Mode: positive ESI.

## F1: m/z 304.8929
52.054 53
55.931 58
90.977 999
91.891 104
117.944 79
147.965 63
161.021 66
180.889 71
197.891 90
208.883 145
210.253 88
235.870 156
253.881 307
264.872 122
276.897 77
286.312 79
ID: Reads as inorganic or metal-containing ion. RT = 4 s

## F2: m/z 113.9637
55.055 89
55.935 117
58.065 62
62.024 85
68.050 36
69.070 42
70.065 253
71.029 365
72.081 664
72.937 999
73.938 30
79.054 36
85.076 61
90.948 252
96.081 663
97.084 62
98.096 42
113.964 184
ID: Reads as iron adduct ion (FeC2H4NO+). A better scan would help confirm this. RT = 4 s

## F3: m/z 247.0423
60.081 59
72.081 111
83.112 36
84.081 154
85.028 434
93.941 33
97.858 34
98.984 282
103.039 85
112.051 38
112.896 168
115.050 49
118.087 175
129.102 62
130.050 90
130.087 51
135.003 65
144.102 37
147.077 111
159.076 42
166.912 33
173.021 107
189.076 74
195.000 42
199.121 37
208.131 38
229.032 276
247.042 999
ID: Mass differences fit H2O to 229.032. By mass alone: 115.050 C4H7N2O2+, 112.051 C4H6N3O+, 103.039 C4H7O3+, 85.028 C4H5O2+. Commonly read as 85.028 (the acylcarnitine marker), though other structures fit. Formula: undetermined. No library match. RT = 18 s

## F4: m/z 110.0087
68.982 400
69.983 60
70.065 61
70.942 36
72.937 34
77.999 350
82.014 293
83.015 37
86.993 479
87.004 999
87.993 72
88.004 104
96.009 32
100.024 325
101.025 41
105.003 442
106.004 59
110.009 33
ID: Reads as magnesium adduct ion (MgC3H4NO2+). RT = 5 s

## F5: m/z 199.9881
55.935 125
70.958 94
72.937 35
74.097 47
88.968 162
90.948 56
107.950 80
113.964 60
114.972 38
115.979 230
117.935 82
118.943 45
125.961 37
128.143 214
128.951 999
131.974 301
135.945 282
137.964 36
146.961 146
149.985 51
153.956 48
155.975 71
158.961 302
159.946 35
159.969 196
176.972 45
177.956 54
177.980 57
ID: Reads as inorganic or metal-containing ion. RT = 8 s

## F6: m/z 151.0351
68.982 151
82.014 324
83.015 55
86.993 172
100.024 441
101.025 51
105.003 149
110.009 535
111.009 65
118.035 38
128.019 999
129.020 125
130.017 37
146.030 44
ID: Reads as magnesium adduct ion (MgC5H7N2O2+). RT = 4 s

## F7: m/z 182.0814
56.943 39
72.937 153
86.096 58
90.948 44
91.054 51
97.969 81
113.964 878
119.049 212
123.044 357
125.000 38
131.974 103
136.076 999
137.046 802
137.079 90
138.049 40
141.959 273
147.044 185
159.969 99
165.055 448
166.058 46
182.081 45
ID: Tyrosine, NC(Cc1ccc(O)cc1)C(=O)O; C9H11NO3, [M+H]+. No standard was run. RT = 17 s

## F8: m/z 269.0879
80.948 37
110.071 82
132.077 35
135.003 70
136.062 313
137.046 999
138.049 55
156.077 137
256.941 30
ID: [M+H]+ of C10H12N4O5, probably Inosine, O=c1nc[nH]c2c1ncn2C1OC(CO)C(O)C1O. Class: Purine nucleosides. RT = 18 s.
Structure candidates for C10H12N4O5 [M+H]+, most likely first: Inosine, O=c1nc[nH]c2c1ncn2C1OC(CO)C(O)C1O: 0.88 | none of these: 0.12
Fragment ions: m/z 156.077 C6H10N3O2+ (C4H3NO3 lost) | m/z 137.046 C5H5N4O+ from *n1cnc2c(=O)nc[nH]c21 | m/z 135.003 C2H3N2O5+ (C8H10N2 lost) | m/z 110.071 C5H8N3+ (C5H5NO5 lost)

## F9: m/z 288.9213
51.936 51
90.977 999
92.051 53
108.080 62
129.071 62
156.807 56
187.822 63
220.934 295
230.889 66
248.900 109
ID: Reads as inorganic or metal-containing ion. RT = 7 s

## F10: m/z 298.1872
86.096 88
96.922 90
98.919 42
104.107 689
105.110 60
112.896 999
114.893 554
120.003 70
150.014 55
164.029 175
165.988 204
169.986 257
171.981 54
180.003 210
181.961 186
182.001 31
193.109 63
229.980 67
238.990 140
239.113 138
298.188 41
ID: Ion formula probably C13H24N5O3+. A better scan would help confirm this. Some main peaks are unassigned, so the spectrum may be mixed. RT = 14 s

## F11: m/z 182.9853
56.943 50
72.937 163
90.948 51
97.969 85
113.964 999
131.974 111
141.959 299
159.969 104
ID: Reads as inorganic or metal-containing ion. RT = 4 s

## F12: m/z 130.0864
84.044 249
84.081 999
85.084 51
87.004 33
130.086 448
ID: Tentatively Pipecolic acid, O=C(O)C1CCCCN1 (C6H11NO2, [M+H]+). Class: Carboxylic acids and derivatives. RT = 13 s.
Structure candidates for C6H11NO2 [M+H]+, most likely first: Pipecolic acid, O=C(O)C1CCCCN1: 0.70 | none of these: 0.30
Fragment ions: m/z 130.086 C6H12NO2+ (precursor) | m/z 84.081 C5H10N+ (CH2O2 lost) | m/z 84.044 C4H6NO+ (C2H6O lost)

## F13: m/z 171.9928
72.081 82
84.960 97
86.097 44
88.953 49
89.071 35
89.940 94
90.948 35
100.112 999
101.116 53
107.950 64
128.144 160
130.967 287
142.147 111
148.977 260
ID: Reads as inorganic or metal-containing ion. RT = 12 s

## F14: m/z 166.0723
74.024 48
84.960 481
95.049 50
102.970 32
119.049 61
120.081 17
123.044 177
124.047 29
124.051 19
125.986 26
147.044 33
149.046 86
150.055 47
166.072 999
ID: Likely formula C6H7N5O ([M+H]+, ion C6H8N5O+). RT = 19 s

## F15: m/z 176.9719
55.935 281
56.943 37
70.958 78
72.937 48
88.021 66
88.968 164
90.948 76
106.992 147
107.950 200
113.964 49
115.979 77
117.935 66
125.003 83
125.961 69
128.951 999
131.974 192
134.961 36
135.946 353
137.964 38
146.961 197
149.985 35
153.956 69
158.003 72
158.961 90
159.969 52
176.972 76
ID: Reads as inorganic or metal-containing ion. RT = 6 s

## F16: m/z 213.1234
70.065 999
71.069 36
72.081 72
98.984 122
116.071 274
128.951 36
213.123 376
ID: [M+H]+ of C10H16N2O3; a weak lead is Pro-Pro, O=C(O)C1CCCN1C(=O)C1CCCN1 or something close to it. Class: Carboxylic acids and derivatives. RT = 20 s.
Structure candidates for C10H16N2O3 [M+H]+, most likely first: Pro-Pro, O=C(O)C1CCCN1C(=O)C1CCCN1: 0.58 | none of these: 0.42
Fragment ions: m/z 213.123 C10H17N2O3+ (precursor) | m/z 116.071 C5H10NO2+ (C5H7NO lost) | m/z 72.081 C4H10N+ (C6H7NO3 lost) | m/z 70.065 C4H8N+ (C6H9NO3 lost)

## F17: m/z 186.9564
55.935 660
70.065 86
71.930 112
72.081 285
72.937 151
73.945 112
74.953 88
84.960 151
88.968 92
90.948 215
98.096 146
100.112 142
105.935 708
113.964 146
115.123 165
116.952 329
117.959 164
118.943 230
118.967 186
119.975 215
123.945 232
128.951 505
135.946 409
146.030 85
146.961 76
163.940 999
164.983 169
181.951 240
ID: Reads as inorganic or metal-containing ion. RT = 8 s

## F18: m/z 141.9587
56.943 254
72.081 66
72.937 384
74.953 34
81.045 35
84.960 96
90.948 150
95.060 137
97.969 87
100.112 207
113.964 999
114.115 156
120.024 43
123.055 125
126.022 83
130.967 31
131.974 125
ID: Reads as inorganic or metal-containing ion. RT = 17 s

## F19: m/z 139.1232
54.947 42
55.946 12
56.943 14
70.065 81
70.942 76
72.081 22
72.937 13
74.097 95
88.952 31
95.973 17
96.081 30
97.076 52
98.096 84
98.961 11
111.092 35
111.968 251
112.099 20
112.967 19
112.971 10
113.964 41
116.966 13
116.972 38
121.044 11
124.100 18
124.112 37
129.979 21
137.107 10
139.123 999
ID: Ion formula probably C8H15N2+. This spectrum alone may not be enough to confirm it. RT = 4 s

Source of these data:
Species: Mus sp.
Acquired on: Q Exactive
Preparation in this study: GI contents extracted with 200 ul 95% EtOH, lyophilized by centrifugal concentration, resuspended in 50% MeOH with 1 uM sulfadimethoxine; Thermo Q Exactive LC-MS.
Material: small intestine lumen contents
Project: Mice GI lumen contents
Repository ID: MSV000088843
